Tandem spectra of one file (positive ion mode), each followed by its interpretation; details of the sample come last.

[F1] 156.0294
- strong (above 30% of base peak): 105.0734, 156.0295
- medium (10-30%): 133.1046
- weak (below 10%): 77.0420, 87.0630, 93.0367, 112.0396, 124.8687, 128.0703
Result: Tentative composition C6H6NO4+. It comes off at 428 s.

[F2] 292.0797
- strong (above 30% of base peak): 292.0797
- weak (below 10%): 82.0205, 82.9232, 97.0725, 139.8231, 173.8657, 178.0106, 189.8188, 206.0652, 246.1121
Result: Tentative composition C12H15NNaO6+. Another ion of the same compound would help confirm this. It comes off at 429 s.

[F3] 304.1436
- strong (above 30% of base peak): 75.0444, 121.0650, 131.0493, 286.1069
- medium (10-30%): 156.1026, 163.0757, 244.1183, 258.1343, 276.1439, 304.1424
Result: Fragments with one fitting formula: 156.1026 C8H14NO2+, 75.0444 C3H7O2+. It comes off at 430 s.

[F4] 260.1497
- strong (above 30% of base peak): 142.1228 [C8H16NO+], 200.1283 [C10H18NO3+]
- medium (10-30%): 86.0967 [C5H12N+], 100.0395 [C4H6NO2+], 122.0967 [C8H12N+], 141.1149, 150.0917 [C9H12NO+], 168.1023 [C9H14NO2+], 196.0963 [C10H14NO3+], 214.1070 [C10H16NO4+]
Result: Likely formula C12H21NO5 ([M+H]+, ion C12H22NO5+). It comes off at 431 s.

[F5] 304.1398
- strong (above 30% of base peak): 121.0650 [C8H9O+], 131.0494 [C9H7O+], 286.1075
- medium (10-30%): 75.0444 [C3H7O2+], 103.0545 [C8H7+], 124.0395 [C6H6NO2+], 135.0807 [C9H11O+], 163.0759 [C10H11O2+], 258.1341 [C12H20NO5+]
- weak (below 10%): 244.1181 [C11H18NO5+]
Result: Tentative composition C13H22NO7+. It comes off at 432 s.

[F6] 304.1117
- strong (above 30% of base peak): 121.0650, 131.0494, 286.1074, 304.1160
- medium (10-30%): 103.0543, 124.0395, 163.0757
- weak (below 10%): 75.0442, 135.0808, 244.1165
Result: Fragments with one fitting formula: 103.0543 C8H7+, 75.0442 C3H7O2+. It comes off at 432 s.

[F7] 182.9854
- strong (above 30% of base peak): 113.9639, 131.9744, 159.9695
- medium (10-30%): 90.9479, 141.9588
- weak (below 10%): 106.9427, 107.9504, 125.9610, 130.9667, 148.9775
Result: Likely inorganic or metal-containing ion. It comes off at 432 s.

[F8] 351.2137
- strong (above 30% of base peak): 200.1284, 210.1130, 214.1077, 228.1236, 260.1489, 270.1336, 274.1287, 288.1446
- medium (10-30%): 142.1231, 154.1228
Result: Precursor loses C3H9NO2 to 260.1489. Fragments with one fitting formula: 142.1231 C8H16NO+. It comes off at 434 s.

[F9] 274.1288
- strong (above 30% of base peak): 186.1128 [C9H16NO3+], 214.1078 [C10H16NO4+]
- medium (10-30%): 84.0447 [C4H6NO+], 112.0395 [C5H6NO2+], 130.0501 [C5H8NO3+], 146.0450 [C5H8NO4+], 158.0452 [C6H8NO4+], 168.1022 [C9H14NO2+], 196.0970 [C10H14NO3+]
- weak (below 10%): 140.0345 [C6H6NO3+]
Result: Likely formula C12H19NO6 ([M+H]+, ion C12H20NO6+). It comes off at 435 s.

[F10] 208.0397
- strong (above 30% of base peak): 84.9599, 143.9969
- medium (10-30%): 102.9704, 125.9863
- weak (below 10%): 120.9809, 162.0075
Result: Likely calcium adduct ion: CaC7H10N3O2+. It comes off at 442 s.

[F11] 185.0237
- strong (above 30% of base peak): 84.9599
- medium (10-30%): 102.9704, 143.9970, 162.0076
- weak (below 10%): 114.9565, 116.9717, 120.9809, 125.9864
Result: Likely calcium adduct ion: CaC5H9N2O3+. It comes off at 442 s.

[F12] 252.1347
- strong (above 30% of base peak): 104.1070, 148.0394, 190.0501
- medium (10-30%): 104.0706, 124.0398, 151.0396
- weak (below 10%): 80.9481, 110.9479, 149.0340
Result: Tentative formulas, best first: C12H18N3O3+ 0.38. Fragments with one fitting formula: 124.0398 C6H6NO2+, 104.1070 C5H14NO+, 104.0706 C4H10NO2+. It comes off at 444 s.

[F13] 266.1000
- strong (above 30% of base peak): 234.0764 [C12H12NO4+]
- medium (10-30%): 136.0757 [C8H10NO+], 174.0551 [C10H8NO2+], 182.0816 [C9H12NO3+], 188.0708 [C11H10NO2+], 202.0498 [C11H8NO3+], 206.0812 [C11H12NO3+], 216.0661 [C12H10NO3+]
- weak (below 10%): 203.0577, 266.1016 [precursor]
Result: Tentative composition C13H16NO5+. It comes off at 446 s.

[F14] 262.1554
- strong (above 30% of base peak): 262.1552 [precursor]
- medium (10-30%): 162.1028 [C9H12N3+]
- weak (below 10%): 90.9767, 142.0499, 147.0912 [C9H11N2+], 149.1073 [C9H13N2+], 161.0952, 173.0952, 178.0743, 216.1488 [C13H18N3+]
Result: Tentative composition C14H20N3O2+. It comes off at 449 s.
Structure candidates for C14H19N3O2 [M+H]+, most likely first: 5-(2-amino-5,6-dimethyl-1H-benzimidazol-1-yl)pentanoic acid, Cc1cc2nc(N)n(CCCCC(=O)O)c2cc1C 0.28 | none of these 0.72

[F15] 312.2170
- strong (above 30% of base peak): 125.0598 [C7H9O2+], 125.0963 [C8H13O+], 249.1487 [C15H21O3+]
- medium (10-30%): 267.1591 [C15H23O4+]
- weak (below 10%): 109.0652 [C7H9O+], 123.0802, 231.1381 [C15H19O2+], 266.1282
Result: Likely formula C17H26O4 ([M+NH4]+, ion C17H30NO4+). It comes off at 454 s.

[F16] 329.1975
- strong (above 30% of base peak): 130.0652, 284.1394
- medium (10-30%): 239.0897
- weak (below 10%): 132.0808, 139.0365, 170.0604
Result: Tentative formulas, best first: C18H25N4O2+ 0.58. If right, neutral C18H24N4O2, [M+H]+. Under C18H25N4O2+: fragments: 284.1394 C16H18N3O2+, 170.0604 C11H8NO+, 132.0808 C9H10N+, 130.0652 C9H8N+. Precursor loses C2H7N to 284.1394. It comes off at 455 s.

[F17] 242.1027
- strong (above 30% of base peak): 168.1021 [C9H14NO2+], 214.1076 [C10H16NO4+]
- medium (10-30%): 112.0394 [C5H6NO2+], 128.0343 [C5H6NO3+], 140.0344 [C6H6NO3+], 196.0969 [C10H14NO3+], 242.1023 [precursor]
- weak (below 10%): 99.0319, 158.0452 [C6H8NO4+], 159.9694
Result: Likely formula C11H15NO5 ([M+H]+, ion C11H16NO5+). It comes off at 459 s.

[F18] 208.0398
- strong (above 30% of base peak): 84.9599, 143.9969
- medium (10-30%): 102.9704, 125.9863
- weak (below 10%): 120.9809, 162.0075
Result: Likely calcium adduct ion: CaC7H10N3O2+. It comes off at 464 s.

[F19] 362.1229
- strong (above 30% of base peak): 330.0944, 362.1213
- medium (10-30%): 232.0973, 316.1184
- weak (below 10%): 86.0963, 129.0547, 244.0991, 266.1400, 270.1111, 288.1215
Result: Precursor loses CH2O2 to 316.1184, C2H2O3 to 288.1215. Fragments with one fitting formula: 86.0963 C5H12N+. It comes off at 468 s.

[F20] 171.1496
- strong (above 30% of base peak): 88.9527, 89.0711 [C3H9N2O+], 171.1493 [precursor]
- medium (10-30%): 83.0857 [C6H11+], 106.9635
- weak (below 10%): 97.0077, 120.0234, 124.9738, 148.0183
Result: Likely formula C9H18N2O ([M+H]+, ion C9H19N2O+). It comes off at 475 s.

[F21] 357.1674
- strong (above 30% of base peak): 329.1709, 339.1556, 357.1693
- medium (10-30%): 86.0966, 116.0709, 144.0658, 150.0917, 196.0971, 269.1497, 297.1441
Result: Tentative formulas, best first: C16H25N2O7+ 0.58. If right, neutral C16H24N2O7, [M+H]+. Under C16H25N2O7+: peaks explained: 339.1556 C16H23N2O6+, 329.1709 C15H25N2O6+, 297.1441 C14H21N2O5+, 269.1497 C13H21N2O4+, 196.0971 C10H14NO3+, 150.0917 C9H12NO+, 144.0658 C6H10NO3+, 116.0709 C5H10NO2+, 86.0966 C5H12N+. Precursor loses H2O to 339.1556. It comes off at 476 s.

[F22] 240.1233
- strong (above 30% of base peak): 112.0394 [C5H6NO2+], 180.1021 [C10H14NO2+], 208.0971 [C11H14NO3+], 240.1236 [precursor]
Result: Tentative composition C12H18NO4+. It comes off at 481 s.

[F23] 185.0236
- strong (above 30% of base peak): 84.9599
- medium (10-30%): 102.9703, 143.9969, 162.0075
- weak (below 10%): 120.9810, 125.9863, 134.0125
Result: Likely calcium adduct ion: CaC5H9N2O3+. It comes off at 481 s.

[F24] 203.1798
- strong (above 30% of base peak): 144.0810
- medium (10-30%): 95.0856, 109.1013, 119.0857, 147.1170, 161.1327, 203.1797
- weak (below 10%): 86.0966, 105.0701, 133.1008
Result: Ion formula C15H23+; adduct and structure open. Much of the strong signal is not assigned to this ion. It comes off at 488 s.

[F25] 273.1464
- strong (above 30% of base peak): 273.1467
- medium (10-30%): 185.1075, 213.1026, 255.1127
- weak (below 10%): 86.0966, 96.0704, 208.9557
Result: Fragments with one fitting formula: 86.0966 C5H12N+. It comes off at 496 s.

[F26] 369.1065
- strong (above 30% of base peak): 210.0763 [C10H12NO4+], 369.1064 [precursor]
- medium (10-30%): 255.0976 [C11H15N2O5+]
- weak (below 10%): 88.0394 [C3H6NO2+], 164.0711 [C9H10NO2+], 193.0493 [C10H9O4+]
Result: Likely formula C17H18N2O6 ([M+Na]+, ion C17H18N2NaO6+). Another ion of the same compound would help confirm this. It comes off at 504 s.

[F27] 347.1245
- strong (above 30% of base peak): 269.0921 [C15H13N2O3+], 287.1025 [C15H15N2O4+]
- medium (10-30%): 199.0867 [C12H11N2O+], 223.0869 [C14H11N2O+], 241.0976 [C14H13N2O2+], 329.1133 [C17H17N2O5+]
- weak (below 10%): 182.0838, 195.0918 [C13H11N2+], 251.0816 [C15H11N2O2+], 257.0924 [C14H13N2O3+]
Result: Likely formula C17H18N2O6 ([M+H]+, ion C17H19N2O6+). It comes off at 507 s.
Structure candidates for C17H18N2O6 [M+H]+, most likely first: COC(=O)C(O)C(O)c1cc2c([nH]c3ccccc32)c(C(O)CO)n1 (in silico) 0.12 | none of these 0.88

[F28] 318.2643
- strong (above 30% of base peak): 143.1068 [C8H15O2+]
- medium (10-30%): 125.0961 [C8H13O+], 159.1170 [C12H15+], 219.1745 [C15H23O+], 237.1855 [C15H25O2+], 318.2644 [precursor]
- weak (below 10%): 127.1118 [C8H15O+], 149.1330 [C11H17+], 255.1958 [C15H27O3+], 274.1542
Result: Tentative composition C17H36NO4+. It comes off at 518 s.

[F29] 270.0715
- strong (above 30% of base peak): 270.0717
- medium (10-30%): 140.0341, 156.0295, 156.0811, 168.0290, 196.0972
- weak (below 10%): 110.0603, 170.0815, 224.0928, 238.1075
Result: Fragments with one fitting formula: 156.0811 C11H10N+, 140.0341 C6H6NO3+. It comes off at 518 s.

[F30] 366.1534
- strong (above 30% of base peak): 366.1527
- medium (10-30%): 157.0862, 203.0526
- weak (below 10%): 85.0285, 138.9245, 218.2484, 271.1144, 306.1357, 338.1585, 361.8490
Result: Tentative formulas, best first: C16H25NNaO7+ 0.18. Precursor loses CO to 338.1585. Fragments with one fitting formula: 85.0285 C4H5O2+. It comes off at 520 s.

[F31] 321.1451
- strong (above 30% of base peak): 231.0767 [C12H11N2O3+]
- medium (10-30%): 203.0818 [C11H11N2O2+], 231.0425, 249.0506 [C11H9N2O5+]
- weak (below 10%): 175.0871 [C10H11N2O+]
Result: Likely formula C16H20N2O5 ([M+H]+, ion C16H21N2O5+). It comes off at 520 s.

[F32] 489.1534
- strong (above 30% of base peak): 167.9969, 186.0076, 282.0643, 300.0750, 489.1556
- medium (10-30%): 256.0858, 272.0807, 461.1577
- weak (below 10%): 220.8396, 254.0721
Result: Tentative formulas, best first: C21H30O11P+ 0.25. Precursor loses CO to 461.1577. It comes off at 522 s.

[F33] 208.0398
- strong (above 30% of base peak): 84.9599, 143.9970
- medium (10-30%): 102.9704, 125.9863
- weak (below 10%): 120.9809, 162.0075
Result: Likely calcium adduct ion: CaC7H10N3O2+. It comes off at 525 s.

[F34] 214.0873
- strong (above 30% of base peak): 105.0701 [C8H9+], 141.0007, 144.1021, 186.0915 [C12H12NO+], 196.0760 [C13H10NO+], 214.0865 [precursor]
- medium (10-30%): 84.0810, 131.0494 [C9H7O+], 158.0273, 168.0809 [C12H10N+]
Result: Likely formula C13H11NO2 ([M+H]+, ion C13H12NO2+). It comes off at 531 s.

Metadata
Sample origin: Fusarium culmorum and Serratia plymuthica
Mass spectrometer: Q-Exactive
Study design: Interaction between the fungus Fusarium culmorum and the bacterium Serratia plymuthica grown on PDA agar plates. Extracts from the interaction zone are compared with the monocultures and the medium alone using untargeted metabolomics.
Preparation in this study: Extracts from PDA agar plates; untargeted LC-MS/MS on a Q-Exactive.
Sample metadata: treatment: co-culture interaction zone; medium: PDA agar
Study: Fusarium - Serratia Interaction
Tags: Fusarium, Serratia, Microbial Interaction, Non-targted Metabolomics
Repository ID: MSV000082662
